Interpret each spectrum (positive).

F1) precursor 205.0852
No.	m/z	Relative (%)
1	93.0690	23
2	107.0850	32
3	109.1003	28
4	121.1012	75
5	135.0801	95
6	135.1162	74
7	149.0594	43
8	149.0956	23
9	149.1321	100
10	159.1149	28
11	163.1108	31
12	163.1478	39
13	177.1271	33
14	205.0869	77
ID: Low-mass fragments fit 149.0956 C10H13O+, 135.0801 C9H11O+, 121.1012 C9H13+, 107.0850 C8H11+, 93.0690 C7H9+. Eluted at 28.5 min.

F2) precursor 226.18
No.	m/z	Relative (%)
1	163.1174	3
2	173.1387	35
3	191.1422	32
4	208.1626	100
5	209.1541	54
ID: Not annotated. Eluted at 28.9 min.

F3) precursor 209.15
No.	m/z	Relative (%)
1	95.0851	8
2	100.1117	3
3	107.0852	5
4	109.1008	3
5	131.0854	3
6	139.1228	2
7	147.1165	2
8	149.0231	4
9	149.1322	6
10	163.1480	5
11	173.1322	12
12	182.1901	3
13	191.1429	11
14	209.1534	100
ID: Low-mass fragments fit 100.1117 C6H14N+. Eluted at 28.9 min.

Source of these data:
Organism: Homo sapiens
Acquired on: LTQ Orbitrap Velos
Treatment: icMERS-CoV infection
Extract: MPLEx chloroform phase (lipids)
Time: 0 h
Method: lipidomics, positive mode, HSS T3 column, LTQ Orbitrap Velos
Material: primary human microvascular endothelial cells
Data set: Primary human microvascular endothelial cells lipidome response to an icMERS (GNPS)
Tags: omics, lipidomics, MERS-CoV
Accession: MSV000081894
